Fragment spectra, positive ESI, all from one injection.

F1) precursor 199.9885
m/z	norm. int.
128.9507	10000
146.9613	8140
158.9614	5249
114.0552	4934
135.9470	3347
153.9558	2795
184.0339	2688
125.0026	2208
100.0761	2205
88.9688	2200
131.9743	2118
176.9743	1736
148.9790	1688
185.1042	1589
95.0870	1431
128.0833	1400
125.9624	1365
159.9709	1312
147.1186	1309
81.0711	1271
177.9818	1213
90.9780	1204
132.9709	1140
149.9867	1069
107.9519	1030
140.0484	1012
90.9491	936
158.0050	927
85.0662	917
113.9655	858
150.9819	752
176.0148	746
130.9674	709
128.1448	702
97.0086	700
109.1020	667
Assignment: Likely inorganic or metal-containing ion. Retention 3.1 min.

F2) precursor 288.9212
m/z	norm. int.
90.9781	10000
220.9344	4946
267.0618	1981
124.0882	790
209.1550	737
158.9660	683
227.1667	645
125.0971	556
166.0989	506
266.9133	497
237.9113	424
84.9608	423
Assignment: Likely inorganic or metal-containing ion. Retention 3.1 min.

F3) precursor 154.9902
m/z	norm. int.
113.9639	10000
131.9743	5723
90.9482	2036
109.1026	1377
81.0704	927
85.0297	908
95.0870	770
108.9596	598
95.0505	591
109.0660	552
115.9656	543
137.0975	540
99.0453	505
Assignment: Reads as iron adduct ion (FeC4H7N2O+). Retention 3.2 min.

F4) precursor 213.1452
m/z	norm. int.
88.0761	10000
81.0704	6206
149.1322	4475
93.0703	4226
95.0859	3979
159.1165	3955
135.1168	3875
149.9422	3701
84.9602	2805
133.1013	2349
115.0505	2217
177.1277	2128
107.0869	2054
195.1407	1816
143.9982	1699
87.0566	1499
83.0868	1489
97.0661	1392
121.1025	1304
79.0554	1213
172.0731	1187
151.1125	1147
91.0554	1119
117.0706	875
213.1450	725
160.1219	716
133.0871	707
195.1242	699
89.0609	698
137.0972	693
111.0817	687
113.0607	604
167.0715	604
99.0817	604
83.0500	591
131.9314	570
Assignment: Unassigned. Retention 3.2 min.

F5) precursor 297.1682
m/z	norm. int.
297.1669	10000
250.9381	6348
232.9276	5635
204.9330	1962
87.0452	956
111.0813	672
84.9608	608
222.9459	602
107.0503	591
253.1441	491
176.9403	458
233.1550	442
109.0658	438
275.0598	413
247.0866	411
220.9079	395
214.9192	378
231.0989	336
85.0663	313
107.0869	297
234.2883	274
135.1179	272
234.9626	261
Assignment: Likely inorganic or metal-containing ion. Retention 3.3 min.

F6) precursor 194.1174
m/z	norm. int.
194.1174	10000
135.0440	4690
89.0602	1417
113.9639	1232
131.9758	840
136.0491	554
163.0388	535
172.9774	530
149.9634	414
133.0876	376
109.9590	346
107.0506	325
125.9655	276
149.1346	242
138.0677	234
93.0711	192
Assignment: The ion is C11H16NO2+. A better scan would help confirm this. Retention 3.3 min.
Peak assignments: 194.1174 C11H16NO2+ (precursor) | 135.0440 C8H7O2+

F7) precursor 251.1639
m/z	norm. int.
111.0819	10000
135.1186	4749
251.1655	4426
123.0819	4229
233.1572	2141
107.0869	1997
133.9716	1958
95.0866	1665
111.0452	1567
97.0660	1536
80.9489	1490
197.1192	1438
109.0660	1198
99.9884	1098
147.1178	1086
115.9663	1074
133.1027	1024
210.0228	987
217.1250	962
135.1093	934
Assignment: The ion is C15H23O3+. A better scan would help confirm this. Retention 3.4 min.

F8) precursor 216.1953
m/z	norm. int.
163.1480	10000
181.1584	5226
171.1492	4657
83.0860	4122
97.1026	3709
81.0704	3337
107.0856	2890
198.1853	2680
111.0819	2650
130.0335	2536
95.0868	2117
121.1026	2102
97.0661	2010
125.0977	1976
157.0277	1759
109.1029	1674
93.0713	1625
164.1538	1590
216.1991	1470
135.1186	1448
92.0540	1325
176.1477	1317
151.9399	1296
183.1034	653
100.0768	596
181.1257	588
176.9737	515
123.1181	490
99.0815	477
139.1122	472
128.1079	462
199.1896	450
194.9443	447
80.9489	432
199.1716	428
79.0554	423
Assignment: The ion is C12H26NO2+. A better scan would help confirm this. Retention 3.4 min.

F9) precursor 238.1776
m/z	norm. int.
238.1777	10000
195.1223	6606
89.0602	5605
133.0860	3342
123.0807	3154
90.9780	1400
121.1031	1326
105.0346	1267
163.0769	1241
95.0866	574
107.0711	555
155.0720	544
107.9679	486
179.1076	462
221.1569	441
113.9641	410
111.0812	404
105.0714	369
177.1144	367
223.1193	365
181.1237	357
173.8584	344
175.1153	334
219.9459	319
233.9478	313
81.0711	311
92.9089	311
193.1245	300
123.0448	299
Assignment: The ion is C12H25NNaO2+. Another ion of the same compound would help confirm this. Retention 3.5 min.
Peak assignments: 238.1777 C12H25NNaO2+ (precursor) | 123.0807 C8H11O+ | 111.0812 C7H11O+ | 95.0866 C7H11+ | 81.0711 C6H9+

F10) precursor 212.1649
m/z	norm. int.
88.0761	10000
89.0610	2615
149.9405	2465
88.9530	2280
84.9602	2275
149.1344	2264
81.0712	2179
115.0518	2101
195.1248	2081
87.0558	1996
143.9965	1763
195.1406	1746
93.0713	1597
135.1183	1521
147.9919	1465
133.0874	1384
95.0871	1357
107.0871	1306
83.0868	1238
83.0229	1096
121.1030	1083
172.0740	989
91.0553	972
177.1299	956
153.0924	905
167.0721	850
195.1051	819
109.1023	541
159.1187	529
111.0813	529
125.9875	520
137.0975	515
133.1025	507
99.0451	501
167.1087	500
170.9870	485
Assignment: Ion formula probably C12H22NO2+. A better scan would help confirm this. Retention 3.5 min.

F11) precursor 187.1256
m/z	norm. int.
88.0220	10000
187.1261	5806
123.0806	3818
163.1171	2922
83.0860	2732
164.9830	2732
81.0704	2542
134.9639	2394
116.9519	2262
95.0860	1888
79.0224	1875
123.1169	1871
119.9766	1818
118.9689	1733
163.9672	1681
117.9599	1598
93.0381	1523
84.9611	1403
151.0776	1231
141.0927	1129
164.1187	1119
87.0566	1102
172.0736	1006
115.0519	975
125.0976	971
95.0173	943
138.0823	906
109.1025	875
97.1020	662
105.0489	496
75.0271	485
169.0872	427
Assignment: Ion formula probably C9H19N2S+. The call may need more than this one scan. Some main peaks are unassigned, so the spectrum may be mixed. Retention 3.5 min.

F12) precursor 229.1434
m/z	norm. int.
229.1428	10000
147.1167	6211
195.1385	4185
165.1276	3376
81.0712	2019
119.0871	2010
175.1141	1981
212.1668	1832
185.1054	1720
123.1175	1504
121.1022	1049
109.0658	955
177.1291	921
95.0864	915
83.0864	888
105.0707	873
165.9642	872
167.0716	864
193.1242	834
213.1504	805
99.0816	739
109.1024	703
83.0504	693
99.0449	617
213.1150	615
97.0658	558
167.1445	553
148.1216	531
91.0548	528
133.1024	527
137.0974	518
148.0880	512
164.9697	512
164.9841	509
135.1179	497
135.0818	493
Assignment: Tentatively the lipid FA 12:2;O2 (C12H20O4, [M+H]+). Retention 3.5 min.
Peak assignments: 229.1428 C12H21O4+ (precursor) | 167.0716 C9H11O3+ | 165.1276 C11H17O+ | 147.1167 C11H15+ | 137.0974 C9H13O+ | 135.1179 C10H15+ | 133.1024 C10H13+ | 123.1175 C9H15+ | 121.1022 C9H13+ | 109.1024 C8H13+ | 109.0658 C7H9O+ | 105.0707 C8H9+ | 99.0816 C6H11O+ | 99.0449 C5H7O2+ | 97.0658 C6H9O+ | 95.0864 C7H11+ | 91.0548 C7H7+ | 83.0864 C6H11+

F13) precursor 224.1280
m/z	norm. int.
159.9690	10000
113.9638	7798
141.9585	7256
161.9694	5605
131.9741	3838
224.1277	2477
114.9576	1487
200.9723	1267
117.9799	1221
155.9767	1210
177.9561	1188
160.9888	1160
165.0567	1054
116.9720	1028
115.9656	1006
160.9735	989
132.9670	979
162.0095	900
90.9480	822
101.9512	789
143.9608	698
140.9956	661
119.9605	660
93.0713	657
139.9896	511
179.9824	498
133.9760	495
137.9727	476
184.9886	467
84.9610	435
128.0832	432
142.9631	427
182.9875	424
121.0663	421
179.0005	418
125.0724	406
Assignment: Ion formula probably C12H18NO3+. Another ion of the same compound would help confirm this. Some main peaks are unassigned, so the spectrum may be mixed. Retention 3.5 min.

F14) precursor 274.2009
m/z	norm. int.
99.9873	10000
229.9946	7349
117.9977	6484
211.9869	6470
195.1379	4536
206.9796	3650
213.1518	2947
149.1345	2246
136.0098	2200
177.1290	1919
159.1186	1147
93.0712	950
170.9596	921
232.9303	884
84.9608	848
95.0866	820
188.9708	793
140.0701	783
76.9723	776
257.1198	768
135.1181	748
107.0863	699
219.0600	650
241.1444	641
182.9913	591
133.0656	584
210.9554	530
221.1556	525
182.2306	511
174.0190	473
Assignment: Ion formula probably C14H28NO4+. Some main peaks are unassigned, so the spectrum may be mixed. Retention 3.5 min.

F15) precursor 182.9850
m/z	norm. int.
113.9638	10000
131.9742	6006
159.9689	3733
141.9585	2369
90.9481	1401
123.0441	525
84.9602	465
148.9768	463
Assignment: Likely inorganic or metal-containing ion. Retention 3.6 min.

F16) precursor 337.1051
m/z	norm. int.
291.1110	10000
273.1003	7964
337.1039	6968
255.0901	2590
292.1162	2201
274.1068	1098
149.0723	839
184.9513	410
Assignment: Ion formula probably C16H13N6O3+. A better scan would help confirm this. Retention 3.6 min.

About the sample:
MS platform: Orbitrap (Q-Exactive)
Study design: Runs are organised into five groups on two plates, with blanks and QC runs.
This injection: run type: blank
